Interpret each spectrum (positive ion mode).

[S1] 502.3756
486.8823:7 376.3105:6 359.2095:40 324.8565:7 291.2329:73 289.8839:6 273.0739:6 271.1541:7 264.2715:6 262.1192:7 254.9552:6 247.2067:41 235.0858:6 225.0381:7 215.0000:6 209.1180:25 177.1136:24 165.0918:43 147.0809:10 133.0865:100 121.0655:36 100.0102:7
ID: [M+NH4]+ of C27H48O7; a weak lead is CCCCCCCCCc1ccc(OCCOCCOCCOCCOCCOCCO)cc1 or something close to it. Likely class: Benzene and substituted derivatives. (p = 0.51). RT = 9.0 min.
Possible structures for C27H48O7 [M+NH4]+ (probability): CCCCCCCCCc1ccc(OCCOCCOCCOCCOCCOCCO)cc1: 0.37 | CCCCCCC(C)(C)c1ccc(OCCOCCOCCOCCOCCOCCO)cc1: 0.29 | CCC(C)CCC(CC)c1ccc(OCCOCCOCCOCCOCCOCCO)cc1: 0.04 | none of these: 0.30
Peak formulas, by exact mass: 271.1541 C14H23O5+ | 247.2067 C17H27O+ | 209.1180 C12H17O3+ | 165.0918 C10H13O2+ | 147.0809 C10H11O+ | 121.0655 C8H9O+

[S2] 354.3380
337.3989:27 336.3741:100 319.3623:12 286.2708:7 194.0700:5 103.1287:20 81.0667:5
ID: Tentative composition C22H44NO2+. A better scan would help confirm this. Some main peaks are unassigned, so the spectrum may be mixed. RT = 9.0 min

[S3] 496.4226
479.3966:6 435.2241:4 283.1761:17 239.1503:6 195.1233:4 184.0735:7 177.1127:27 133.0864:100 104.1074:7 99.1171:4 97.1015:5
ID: [M+NH4]+ of C26H54O7; a weak lead is 3,6,9,12,15,18-Hexaoxadotriacontan-1-ol, CCCCCCCCCCCCCCOCCOCCOCCOCCOCCOCCO or something close to it. Likely class: Organooxygen compounds. (p = 0.50). RT = 9.1 min.
Possible structures for C26H54O7 [M+NH4]+ (probability): 3,6,9,12,15,18-Hexaoxadotriacontan-1-ol, CCCCCCCCCCCCCCOCCOCCOCCOCCOCCOCCO: 0.41 | CCCCCCCCCCCCC(C)OCCOCCOCCOCCOCCOCCO (in silico): 0.07 | none of these: 0.52
Peak formulas, by exact mass: 479.3966 C26H55O7+ | 283.1761 C12H27O7+ | 239.1503 C10H23O6+ | 195.1233 C8H19O5+ | 99.1171 C7H15+ | 97.1015 C7H13+

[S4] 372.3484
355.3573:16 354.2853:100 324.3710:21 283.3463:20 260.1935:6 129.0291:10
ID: Tentative composition C22H46NO3+. Some main peaks are unassigned, so the spectrum may be mixed. RT = 9.1 min

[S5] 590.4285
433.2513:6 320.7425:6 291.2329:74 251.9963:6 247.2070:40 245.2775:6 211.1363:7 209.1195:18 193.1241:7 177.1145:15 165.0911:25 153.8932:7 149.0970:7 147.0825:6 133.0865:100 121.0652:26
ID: [M+NH4]+ of C31H56O9; a weak lead is CCCCCCCCCc1ccc(OCCOCCOCCOCCOCCOCCOCCOCCO)cc1 or something close to it. (p = 0.52). RT = 9.1 min.
Possible structures for C31H56O9 [M+NH4]+ (probability): CCCCCCCCCc1ccc(OCCOCCOCCOCCOCCOCCOCCOCCO)cc1: 0.34 | CCC(C)CCC(CC)c1ccc(OCCOCCOCCOCCOCCOCCOCCOCCO)cc1: 0.04 | CCCCCCC(C)(C)c1ccc(OCCOCCOCCOCCOCCOCCOCCOCCO)cc1: 0.04 | CCCCC(CCCC)c1ccc(OCCOCCOCCOCCOCCOCCOCCOCCO)cc1: 0.03 | none of these: 0.55
Peak formulas, by exact mass: 291.2329 C19H31O2+ | 247.2070 C17H27O+ | 193.1241 C12H17O2+ | 165.0911 C10H13O2+ | 149.0970 C10H13O+ | 121.0652 C8H9O+

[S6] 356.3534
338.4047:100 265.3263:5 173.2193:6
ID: Ion formula C22H46NO2+; adduct and structure open. Some main peaks are unassigned, so the spectrum may be mixed. RT = 9.1 min

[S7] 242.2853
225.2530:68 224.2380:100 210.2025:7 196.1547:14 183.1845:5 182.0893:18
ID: Ion formula C16H36N+; adduct and structure open. Some main peaks are unassigned, so the spectrum may be mixed. RT = 9.2 min

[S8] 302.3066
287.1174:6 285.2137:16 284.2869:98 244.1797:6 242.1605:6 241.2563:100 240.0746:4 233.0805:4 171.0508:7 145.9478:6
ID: Ion formula C18H40NO2+; adduct and structure open. Some main peaks are unassigned, so the spectrum may be mixed. RT = 9.2 min

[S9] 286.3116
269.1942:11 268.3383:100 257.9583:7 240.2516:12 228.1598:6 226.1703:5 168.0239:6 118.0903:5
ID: Ion formula C18H40NO+; adduct and structure open. A better scan would help confirm this. Some main peaks are unassigned, so the spectrum may be mixed. RT = 9.2 min

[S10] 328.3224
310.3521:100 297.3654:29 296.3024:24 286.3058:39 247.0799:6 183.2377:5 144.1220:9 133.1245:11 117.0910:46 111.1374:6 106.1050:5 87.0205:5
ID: Ion formula C20H42NO2+; adduct and structure open. Some main peaks are unassigned, so the spectrum may be mixed. RT = 9.2 min

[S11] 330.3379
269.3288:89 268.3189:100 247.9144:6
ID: Tentative composition C20H44NO2+. RT = 9.3 min

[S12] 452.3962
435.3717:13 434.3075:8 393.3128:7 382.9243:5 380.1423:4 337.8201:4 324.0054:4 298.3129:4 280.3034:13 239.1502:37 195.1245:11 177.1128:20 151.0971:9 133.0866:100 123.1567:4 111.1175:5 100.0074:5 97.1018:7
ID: [M+NH4]+ of C24H50O6; a weak lead is CCCCCCCCCCCCCCOCCOCCOCCOCCOCCO or something close to it. Likely class: Organooxygen compounds. (p = 0.68). RT = 9.3 min.
Possible structures for C24H50O6 [M+NH4]+ (probability): CCCCCCCCCCCCCCOCCOCCOCCOCCOCCO: 0.68 | none of these: 0.32
Peak formulas, by exact mass: 239.1502 C10H23O6+ | 195.1245 C8H19O5+ | 151.0971 C6H15O4+ | 111.1175 C8H15+ | 97.1018 C7H13+

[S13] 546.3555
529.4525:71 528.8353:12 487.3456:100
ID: A weak lead: LPC 18:0, C26H54NO7P, [M+Na]+. A better scan would help confirm this. (p = 0.65). RT = 9.3 min

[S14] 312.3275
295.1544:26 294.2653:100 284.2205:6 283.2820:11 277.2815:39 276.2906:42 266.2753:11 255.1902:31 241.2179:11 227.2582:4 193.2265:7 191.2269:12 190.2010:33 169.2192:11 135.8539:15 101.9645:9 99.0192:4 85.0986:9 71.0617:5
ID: Tentative composition C20H42NO+. A better scan would help confirm this. Some main peaks are unassigned, so the spectrum may be mixed. RT = 9.3 min

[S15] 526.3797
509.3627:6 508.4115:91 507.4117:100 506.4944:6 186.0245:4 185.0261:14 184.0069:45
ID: Tentative composition C26H55NO7P+. What was isolated is the M+2 isotope of that ion. RT = 9.3 min

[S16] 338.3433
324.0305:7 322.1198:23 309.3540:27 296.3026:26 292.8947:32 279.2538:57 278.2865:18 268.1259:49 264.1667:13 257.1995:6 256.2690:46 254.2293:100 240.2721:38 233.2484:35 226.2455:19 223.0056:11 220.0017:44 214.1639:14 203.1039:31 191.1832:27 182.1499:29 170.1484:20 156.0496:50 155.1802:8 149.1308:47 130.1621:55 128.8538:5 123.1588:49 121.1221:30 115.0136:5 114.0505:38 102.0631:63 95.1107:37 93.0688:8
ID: Tentative composition C22H44NO+. A better scan would help confirm this. Some main peaks are unassigned, so the spectrum may be mixed. RT = 9.3 min

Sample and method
Sample origin: Homo sapiens
Acquired on: LTQ Orbitrap Velos
Sample metadata: treatment: viral protein orf7a plasmid; material: cells; strain: HEK293T; time: 48 h
Study: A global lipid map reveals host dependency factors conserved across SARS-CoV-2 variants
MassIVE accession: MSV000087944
